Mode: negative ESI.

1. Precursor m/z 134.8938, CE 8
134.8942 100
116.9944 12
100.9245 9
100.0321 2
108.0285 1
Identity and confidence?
Likely inorganic or metal-containing ion. A better scan would help confirm this. Elutes at 16.5 min.

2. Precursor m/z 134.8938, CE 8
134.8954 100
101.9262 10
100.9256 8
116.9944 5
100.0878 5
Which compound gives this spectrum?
Likely inorganic or metal-containing ion. A better scan would help confirm this. Elutes at 15.7 min.

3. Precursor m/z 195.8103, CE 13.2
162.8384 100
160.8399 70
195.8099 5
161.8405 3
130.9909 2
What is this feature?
Likely inorganic or metal-containing ion. Elutes at 16.1 min.

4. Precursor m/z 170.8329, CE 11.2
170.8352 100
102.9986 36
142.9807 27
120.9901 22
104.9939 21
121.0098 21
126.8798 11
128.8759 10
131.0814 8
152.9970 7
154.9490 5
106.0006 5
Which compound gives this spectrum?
Likely inorganic or metal-containing ion. A better scan would help confirm this. Elutes at 16.7 min.

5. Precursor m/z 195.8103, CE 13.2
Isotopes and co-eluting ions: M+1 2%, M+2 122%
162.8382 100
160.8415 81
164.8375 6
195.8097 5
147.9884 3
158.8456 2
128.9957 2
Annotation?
Likely inorganic or metal-containing ion. Elutes at 15.6 min.

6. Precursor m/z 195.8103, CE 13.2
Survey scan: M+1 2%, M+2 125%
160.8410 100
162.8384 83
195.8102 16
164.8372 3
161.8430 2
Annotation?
Likely inorganic or metal-containing ion. Elutes at 16.2 min.

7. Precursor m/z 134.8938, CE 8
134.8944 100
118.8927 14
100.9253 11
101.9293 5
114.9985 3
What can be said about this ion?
Likely inorganic or metal-containing ion. A better scan would help confirm this. Elutes at 15.9 min.

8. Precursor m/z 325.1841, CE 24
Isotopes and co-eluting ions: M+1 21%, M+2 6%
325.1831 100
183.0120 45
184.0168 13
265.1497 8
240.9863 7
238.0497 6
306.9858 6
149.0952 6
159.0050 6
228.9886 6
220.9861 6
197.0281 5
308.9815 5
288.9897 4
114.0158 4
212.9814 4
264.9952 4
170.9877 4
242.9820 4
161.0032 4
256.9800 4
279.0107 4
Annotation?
Ion formula C18H29O3S-; adduct and structure open. A better scan would help confirm this. Elutes at 15.9 min.

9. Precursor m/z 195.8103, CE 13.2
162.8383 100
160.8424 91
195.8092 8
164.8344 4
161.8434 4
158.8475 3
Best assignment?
Likely inorganic or metal-containing ion. Elutes at 15.9 min.

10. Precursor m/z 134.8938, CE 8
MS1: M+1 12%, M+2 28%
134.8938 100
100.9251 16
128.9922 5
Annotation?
Likely inorganic or metal-containing ion. A better scan would help confirm this. Elutes at 16.1 min.

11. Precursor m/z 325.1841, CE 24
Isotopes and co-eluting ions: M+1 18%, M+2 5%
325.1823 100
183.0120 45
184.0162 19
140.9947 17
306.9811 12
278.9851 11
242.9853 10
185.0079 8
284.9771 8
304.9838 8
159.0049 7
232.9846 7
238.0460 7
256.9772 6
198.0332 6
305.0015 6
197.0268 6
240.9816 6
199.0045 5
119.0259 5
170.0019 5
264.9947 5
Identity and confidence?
Ion formula C18H29O3S-; adduct and structure open. A better scan would help confirm this. Elutes at 16.1 min.

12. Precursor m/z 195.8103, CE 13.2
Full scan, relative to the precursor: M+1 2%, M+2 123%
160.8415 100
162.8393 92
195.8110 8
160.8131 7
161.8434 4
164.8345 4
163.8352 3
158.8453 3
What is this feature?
Likely inorganic or metal-containing ion. Elutes at 16.4 min.

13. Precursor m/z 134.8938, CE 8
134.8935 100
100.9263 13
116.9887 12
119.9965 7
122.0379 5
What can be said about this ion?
Likely inorganic or metal-containing ion. A better scan would help confirm this. Elutes at 16.0 min.

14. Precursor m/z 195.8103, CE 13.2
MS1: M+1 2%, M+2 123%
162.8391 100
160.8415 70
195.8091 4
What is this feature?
Likely inorganic or metal-containing ion. Elutes at 16.8 min.

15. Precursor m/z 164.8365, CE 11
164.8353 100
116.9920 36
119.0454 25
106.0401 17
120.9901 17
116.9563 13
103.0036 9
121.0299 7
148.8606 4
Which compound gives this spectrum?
Unknown. Elutes at 15.7 min.

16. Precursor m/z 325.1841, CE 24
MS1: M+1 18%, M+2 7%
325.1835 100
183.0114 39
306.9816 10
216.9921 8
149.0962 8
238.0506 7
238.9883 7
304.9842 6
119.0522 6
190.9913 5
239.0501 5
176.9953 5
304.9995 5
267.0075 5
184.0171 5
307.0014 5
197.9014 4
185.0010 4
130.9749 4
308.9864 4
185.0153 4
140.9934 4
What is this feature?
Ion formula C18H29O3S-; adduct and structure open. A better scan would help confirm this. Elutes at 15.7 min.

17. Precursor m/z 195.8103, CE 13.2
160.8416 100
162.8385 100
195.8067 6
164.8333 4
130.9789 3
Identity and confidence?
Likely inorganic or metal-containing ion. Elutes at 15.8 min.

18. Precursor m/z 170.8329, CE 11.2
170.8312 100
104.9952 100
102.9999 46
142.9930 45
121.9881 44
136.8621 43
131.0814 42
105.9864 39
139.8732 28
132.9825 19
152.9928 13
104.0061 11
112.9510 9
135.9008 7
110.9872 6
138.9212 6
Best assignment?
Likely inorganic or metal-containing ion. A better scan would help confirm this. Elutes at 16.1 min.

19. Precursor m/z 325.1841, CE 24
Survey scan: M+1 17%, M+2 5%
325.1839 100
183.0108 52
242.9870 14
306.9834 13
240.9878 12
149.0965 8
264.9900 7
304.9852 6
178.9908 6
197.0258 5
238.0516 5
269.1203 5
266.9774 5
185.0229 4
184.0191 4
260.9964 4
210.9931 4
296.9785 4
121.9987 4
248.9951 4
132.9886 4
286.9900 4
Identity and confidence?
C18H29O3S-; most likely C18H30O3S as [M-H]-. No structure assigned. A better scan would help confirm this. Elutes at 16.4 min.
Peaks: 325.1839: C18H29O3S- precursor | 269.1203: C14H21O3S- (C4H8 lost) | 197.0258: C9H9O3S- | 183.0108: C8H7O3S- | 149.0965: C10H13O-
Possible structures for C18H30O3S [M-H]- (probability): 23% Dodecylbenzenesulfonic acid, CCCCCCCCCCCCc1ccc(S(=O)(=O)O)cc1 | 5% 2-dodecylbenzenesulfonic acid, CCCCCCCCCCCCc1ccccc1S(=O)(=O)O | 4% 4-dodecan-3-ylbenzenesulfonic acid, CCCCCCCCCC(CC)c1ccc(S(=O)(=O)O)cc1 | 68% not listed

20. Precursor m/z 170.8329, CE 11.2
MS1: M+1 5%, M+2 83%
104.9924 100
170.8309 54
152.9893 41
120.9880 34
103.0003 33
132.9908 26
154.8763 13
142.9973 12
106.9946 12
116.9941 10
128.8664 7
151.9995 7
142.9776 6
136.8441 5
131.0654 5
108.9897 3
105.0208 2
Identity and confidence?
Likely inorganic or metal-containing ion. A better scan would help confirm this. Elutes at 16.2 min.

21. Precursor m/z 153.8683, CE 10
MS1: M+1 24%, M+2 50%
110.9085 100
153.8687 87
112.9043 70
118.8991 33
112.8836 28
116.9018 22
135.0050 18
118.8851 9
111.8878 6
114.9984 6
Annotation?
Likely inorganic or metal-containing ion. Elutes at 16.2 min.

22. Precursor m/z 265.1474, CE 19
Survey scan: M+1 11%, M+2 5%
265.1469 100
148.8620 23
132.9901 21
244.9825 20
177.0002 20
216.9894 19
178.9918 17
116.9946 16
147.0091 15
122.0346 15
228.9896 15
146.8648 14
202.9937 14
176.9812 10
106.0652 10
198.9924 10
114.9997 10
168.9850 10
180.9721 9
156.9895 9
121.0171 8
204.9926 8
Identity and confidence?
Fragments with one fitting formula: 106.0652 C7H8N-. Elutes at 16.2 min.

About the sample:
Source: Homo sapiens
Mass spectrometer: Agilent 6550 QTOF
Study design: Case-control metabolomics of follicular fluid from women undergoing IVF, comparing women with unexplained infertility to controls whose male partners had abnormal semen parameters. Samples were analysed by HILIC and reversed-phase LC-MS/MS in positive and negative modes.
Method: RPLC negative mode
Material: follicular fluid
Clinical group: unexplained infertility
Run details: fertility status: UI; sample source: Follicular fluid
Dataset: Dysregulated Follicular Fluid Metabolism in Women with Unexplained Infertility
